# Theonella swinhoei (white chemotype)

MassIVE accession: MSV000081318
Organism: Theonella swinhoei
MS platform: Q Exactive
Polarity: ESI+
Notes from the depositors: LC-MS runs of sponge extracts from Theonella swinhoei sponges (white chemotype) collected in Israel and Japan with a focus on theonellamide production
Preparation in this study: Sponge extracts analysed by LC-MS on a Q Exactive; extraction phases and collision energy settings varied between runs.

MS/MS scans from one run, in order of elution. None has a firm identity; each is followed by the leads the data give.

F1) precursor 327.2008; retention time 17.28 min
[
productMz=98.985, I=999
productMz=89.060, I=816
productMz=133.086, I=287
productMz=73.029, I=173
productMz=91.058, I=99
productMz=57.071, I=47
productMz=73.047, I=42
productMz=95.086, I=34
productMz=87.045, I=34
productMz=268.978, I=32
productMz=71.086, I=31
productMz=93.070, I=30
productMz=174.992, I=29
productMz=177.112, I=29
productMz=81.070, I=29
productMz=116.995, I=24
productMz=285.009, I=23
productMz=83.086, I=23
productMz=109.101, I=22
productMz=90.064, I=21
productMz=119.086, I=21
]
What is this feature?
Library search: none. No formula scored well. Small ions: 133.086 C6H13O3+, 89.060 C4H9O2+, 73.029 C3H5O2+. Commonly read as 133.086 (polyethylene glycol unit), 89.060 (polyethylene glycol unit), though other structures fit.

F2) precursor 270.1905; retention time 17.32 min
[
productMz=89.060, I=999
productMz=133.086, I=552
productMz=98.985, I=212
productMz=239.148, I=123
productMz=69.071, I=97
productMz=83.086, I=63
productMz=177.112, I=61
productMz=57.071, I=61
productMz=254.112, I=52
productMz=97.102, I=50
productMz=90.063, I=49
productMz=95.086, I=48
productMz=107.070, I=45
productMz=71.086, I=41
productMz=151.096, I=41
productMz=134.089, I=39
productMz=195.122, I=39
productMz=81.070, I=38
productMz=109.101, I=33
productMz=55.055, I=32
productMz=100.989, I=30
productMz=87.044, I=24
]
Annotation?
Tentatively 2,5,8,11,14-Pentaoxahexadecan-16-ol, COCCOCCOCCOCCOCCO or a related isomer (C11H24O6, [M+NH4]+). Likely class: Organooxygen compounds. (p = 0.61).
Structure candidates for C11H24O6 [M+NH4]+, most likely first: 2,5,8,11,14-Pentaoxahexadecan-16-ol, COCCOCCOCCOCCOCCO 0.40; not listed 0.60

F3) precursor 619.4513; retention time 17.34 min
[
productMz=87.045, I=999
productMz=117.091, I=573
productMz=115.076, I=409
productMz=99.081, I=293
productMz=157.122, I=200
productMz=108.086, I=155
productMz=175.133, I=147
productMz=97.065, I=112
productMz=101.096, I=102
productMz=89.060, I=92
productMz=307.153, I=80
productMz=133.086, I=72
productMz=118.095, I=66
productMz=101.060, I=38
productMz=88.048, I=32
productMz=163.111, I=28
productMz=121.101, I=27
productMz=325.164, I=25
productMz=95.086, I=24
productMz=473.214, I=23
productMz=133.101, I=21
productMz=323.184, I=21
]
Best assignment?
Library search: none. No formula scored well. Small ions: 117.091 C6H13O2+, 115.076 C6H11O2+, 87.045 C4H7O2+.

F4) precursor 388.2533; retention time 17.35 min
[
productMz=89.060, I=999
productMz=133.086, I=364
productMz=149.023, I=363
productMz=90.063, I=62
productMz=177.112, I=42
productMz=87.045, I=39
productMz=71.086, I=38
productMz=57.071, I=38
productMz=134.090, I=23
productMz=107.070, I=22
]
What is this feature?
Likely Octaethylene glycol, OCCOCCOCCOCCOCCOCCOCCOCCO or a close isomer (C16H34O9, [M+NH4]+). Likely class: Organooxygen compounds. (p = 0.90).
Structure candidates for C16H34O9 [M+NH4]+, most likely first: Octaethylene glycol, OCCOCCOCCOCCOCCOCCOCCOCCO 0.44; not listed 0.56

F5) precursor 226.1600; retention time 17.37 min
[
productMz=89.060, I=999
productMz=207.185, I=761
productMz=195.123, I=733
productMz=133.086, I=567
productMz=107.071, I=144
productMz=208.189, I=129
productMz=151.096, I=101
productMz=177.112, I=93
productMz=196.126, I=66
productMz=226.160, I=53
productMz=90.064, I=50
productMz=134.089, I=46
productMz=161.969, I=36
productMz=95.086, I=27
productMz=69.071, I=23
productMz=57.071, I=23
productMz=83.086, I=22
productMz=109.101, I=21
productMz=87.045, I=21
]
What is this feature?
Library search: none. No formula scored well.

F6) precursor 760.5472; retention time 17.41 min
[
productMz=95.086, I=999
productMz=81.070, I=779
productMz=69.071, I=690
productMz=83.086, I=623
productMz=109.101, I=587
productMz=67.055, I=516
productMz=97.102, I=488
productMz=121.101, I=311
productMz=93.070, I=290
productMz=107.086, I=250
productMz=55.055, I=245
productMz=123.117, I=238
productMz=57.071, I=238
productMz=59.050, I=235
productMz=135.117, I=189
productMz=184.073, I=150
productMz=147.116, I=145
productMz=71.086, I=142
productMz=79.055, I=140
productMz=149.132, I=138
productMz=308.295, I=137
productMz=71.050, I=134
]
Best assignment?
Probably PE 36:2;O, C41H78NO9P, as [M+H]+. (p = 0.70)

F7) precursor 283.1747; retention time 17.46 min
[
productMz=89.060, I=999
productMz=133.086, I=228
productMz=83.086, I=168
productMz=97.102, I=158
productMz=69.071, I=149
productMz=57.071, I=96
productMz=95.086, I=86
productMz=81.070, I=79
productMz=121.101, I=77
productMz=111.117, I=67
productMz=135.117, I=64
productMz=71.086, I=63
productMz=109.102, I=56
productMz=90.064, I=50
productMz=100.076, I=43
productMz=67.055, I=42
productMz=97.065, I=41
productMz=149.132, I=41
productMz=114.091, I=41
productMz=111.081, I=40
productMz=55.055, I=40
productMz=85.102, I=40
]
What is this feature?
Ion formula probably C12H27O7+. May be an in-source fragment. (p = 0.72)

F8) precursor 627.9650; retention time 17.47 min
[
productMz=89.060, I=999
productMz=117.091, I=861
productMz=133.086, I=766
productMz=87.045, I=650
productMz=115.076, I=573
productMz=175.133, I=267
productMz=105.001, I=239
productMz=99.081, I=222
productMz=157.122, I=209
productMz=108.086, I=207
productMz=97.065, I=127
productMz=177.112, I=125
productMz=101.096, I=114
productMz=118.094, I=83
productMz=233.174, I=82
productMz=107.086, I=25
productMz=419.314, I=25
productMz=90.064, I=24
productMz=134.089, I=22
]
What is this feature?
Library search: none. No formula scored well. Small ions: 133.086 C6H13O3+, 117.091 C6H13O2+, 89.060 C4H9O2+. Commonly read as 133.086 (polyethylene glycol unit), 89.060 (polyethylene glycol unit), though other structures fit.

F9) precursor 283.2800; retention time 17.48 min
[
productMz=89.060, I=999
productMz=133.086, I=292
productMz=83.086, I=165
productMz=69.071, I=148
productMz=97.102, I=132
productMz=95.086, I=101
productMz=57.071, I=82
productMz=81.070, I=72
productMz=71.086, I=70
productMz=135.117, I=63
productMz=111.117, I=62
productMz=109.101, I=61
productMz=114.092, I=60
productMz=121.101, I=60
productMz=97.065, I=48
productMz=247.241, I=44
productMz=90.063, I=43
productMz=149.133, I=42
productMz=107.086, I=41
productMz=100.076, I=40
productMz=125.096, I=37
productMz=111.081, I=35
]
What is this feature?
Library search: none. No formula scored well. Small ions: 83.086 C6H11+, 81.070 C6H9+, 69.071 C5H9+.

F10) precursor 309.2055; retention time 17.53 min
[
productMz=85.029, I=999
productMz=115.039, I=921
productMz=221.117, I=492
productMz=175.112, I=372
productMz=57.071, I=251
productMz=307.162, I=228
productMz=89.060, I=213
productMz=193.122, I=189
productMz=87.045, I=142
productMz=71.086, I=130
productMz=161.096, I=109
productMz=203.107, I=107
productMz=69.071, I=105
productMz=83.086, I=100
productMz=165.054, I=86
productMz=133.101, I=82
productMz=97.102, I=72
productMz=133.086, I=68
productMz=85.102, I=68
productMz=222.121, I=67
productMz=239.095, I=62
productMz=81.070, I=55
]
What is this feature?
C18H29O4+; most likely C18H28O4 as [M+H]+. No structure assigned. (p = 0.80)

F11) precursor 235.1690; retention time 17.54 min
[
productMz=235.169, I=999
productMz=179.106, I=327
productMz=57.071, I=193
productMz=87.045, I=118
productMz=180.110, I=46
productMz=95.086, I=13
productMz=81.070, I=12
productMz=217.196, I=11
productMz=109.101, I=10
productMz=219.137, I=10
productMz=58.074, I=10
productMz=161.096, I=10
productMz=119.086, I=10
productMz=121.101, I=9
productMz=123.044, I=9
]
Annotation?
Likely 3,5-Ditert-butyl-4-hydroxybenzaldehyde, CC(C)(C)c1cc(C=O)cc(C(C)(C)C)c1O (C15H22O2, [M+H]+). (p = 0.85).
Structure candidates for C15H22O2 [M+H]+, most likely first: 3,5-Ditert-butyl-4-hydroxybenzaldehyde, CC(C)(C)c1cc(C=O)cc(C(C)(C)C)c1O 0.85; 3,5-Di-tert-butylsalicylaldehyde, CC(C)(C)c1cc(C=O)c(O)c(C(C)(C)C)c1 0.06; not listed 0.09

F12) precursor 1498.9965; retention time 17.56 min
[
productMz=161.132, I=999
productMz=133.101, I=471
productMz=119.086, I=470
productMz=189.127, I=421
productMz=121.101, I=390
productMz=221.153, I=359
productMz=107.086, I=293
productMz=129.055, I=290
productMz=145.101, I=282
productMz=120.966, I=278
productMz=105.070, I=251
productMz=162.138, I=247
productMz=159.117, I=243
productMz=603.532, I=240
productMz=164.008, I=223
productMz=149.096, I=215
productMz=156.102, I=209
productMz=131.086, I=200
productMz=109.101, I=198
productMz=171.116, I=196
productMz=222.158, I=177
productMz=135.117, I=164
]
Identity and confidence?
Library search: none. No formula scored well. Small ions: 121.101 C9H13+, 119.086 C9H11+, 107.086 C8H11+.

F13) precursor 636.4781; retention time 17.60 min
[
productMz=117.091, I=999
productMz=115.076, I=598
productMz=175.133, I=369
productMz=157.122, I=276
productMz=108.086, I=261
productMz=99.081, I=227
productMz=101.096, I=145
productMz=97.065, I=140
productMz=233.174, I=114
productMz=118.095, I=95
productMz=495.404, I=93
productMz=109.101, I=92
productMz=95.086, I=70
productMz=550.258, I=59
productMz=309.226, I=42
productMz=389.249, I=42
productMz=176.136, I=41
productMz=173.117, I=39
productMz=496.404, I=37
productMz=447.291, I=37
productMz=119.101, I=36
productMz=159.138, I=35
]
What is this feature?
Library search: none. No formula scored well. Small ions: 117.091 C6H13O2+, 115.076 C6H11O2+, 99.081 C6H11O+.

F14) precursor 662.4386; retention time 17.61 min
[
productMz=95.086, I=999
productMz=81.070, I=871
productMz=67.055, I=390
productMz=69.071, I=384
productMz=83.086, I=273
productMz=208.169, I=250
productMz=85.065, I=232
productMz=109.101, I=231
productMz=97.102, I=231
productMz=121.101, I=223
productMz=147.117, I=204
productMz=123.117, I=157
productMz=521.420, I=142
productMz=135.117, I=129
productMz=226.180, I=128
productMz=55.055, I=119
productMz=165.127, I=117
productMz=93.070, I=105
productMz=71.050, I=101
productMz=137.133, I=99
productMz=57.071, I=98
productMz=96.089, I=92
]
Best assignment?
Ion formula probably C34H65NO9P+. (p = 0.71)

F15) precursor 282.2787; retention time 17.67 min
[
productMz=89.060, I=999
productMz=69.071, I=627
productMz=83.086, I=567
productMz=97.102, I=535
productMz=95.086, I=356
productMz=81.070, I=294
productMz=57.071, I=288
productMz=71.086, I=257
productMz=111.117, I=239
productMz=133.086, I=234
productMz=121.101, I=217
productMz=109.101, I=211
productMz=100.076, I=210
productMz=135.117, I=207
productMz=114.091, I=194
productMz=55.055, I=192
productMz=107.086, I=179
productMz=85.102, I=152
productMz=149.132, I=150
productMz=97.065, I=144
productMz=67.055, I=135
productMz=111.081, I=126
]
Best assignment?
Composition C18H36NO+; not identified further. Likely class: Fatty Acyls. (p = 1.00)

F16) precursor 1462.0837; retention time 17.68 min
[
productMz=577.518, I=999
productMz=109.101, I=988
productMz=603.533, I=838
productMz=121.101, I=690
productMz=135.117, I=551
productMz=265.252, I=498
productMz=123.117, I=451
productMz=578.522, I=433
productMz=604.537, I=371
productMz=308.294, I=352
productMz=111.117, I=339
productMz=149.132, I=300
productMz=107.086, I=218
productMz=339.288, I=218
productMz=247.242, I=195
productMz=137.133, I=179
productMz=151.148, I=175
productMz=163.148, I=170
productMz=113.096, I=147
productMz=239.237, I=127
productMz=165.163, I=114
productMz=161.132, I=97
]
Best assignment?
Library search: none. No formula scored well. Small ions: 123.117 C9H15+, 121.101 C9H13+, 109.101 C8H13+.

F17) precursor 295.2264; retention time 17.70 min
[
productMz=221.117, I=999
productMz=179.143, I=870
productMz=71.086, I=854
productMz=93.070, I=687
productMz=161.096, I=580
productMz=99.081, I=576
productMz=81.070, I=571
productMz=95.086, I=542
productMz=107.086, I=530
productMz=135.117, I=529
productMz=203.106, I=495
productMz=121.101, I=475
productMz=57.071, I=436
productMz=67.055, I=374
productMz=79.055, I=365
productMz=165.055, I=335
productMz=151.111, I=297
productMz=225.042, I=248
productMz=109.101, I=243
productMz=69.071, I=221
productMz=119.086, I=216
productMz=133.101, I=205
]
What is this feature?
A weak lead: FA 18:3;O, C18H30O3, [M+H]+. (p = 0.50)

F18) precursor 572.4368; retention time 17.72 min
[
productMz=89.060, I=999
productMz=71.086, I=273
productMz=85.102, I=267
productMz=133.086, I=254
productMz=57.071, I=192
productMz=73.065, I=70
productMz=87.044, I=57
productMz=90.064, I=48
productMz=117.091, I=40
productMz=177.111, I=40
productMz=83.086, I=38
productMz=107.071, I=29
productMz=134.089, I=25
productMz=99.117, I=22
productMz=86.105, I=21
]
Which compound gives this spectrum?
Tentatively CCCCCCCCCCOCCOCCOCCOCCOCCOCCOCCOCCOCCO or a related isomer (C28H58O10, [M+NH4]+). Likely class: Organooxygen compounds. (p = 0.53).
Structure candidates for C28H58O10 [M+NH4]+, most likely first: CCCCCCCCCCOCCOCCOCCOCCOCCOCCOCCOCCOCCO 0.53; CC(C)CCCCCCCOCCOCCOCCOCCOCCOCCOCCOCCOCCO 0.04; not listed 0.43

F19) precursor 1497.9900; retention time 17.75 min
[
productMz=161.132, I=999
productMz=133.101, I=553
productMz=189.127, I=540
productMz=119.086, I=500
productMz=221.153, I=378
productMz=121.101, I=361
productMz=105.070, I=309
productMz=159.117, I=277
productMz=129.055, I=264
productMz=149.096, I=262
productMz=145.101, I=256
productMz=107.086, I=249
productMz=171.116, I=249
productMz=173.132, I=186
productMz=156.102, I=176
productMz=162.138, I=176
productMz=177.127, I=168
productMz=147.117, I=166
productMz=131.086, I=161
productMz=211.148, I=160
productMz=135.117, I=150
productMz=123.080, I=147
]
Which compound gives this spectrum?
Ion formula probably C80H141N2O23+. Likely class: Sphingolipids. (p = 0.80)

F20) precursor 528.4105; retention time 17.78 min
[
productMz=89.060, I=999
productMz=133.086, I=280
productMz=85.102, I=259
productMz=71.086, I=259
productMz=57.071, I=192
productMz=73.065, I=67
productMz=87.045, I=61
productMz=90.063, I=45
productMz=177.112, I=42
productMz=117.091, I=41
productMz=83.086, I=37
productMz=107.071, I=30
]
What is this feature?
Likely CCCCCCCCCCOCCOCCOCCOCCOCCOCCOCCOCCO or a close isomer (C26H54O9, [M+NH4]+). Likely class: Organooxygen compounds. (p = 0.71).
Structure candidates for C26H54O9 [M+NH4]+, most likely first: CCCCCCCCCCOCCOCCOCCOCCOCCOCCOCCOCCO 0.71; not listed 0.29

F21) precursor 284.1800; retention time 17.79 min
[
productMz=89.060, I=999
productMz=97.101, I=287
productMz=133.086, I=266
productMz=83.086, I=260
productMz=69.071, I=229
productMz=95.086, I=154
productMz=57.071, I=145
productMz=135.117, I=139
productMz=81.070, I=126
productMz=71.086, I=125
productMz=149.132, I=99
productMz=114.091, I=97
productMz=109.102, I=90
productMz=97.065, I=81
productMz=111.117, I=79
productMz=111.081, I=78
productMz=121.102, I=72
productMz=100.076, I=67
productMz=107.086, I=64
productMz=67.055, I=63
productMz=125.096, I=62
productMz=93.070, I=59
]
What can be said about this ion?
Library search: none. No formula scored well. Small ions: 133.086 C6H13O3+, 97.101 C7H13+, 83.086 C6H11+. Commonly read as 133.086 (polyethylene glycol unit), though other structures fit.

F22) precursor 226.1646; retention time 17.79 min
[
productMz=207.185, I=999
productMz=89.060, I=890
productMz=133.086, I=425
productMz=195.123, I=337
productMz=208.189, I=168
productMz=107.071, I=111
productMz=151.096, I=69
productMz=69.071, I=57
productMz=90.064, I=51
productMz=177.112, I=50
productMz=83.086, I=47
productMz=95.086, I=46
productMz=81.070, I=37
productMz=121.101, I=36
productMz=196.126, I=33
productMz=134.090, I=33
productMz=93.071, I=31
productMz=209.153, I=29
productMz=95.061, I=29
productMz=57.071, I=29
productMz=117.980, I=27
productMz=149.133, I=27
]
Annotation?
C9H24NO5+; most likely C9H20O5 as [M+NH4]+. No structure assigned. Likely class: Organooxygen compounds. (p = 0.98).
Structure candidates for C9H20O5 [M+NH4]+, most likely first: COCCOCCOCCOCCO 0.38; not listed 0.62
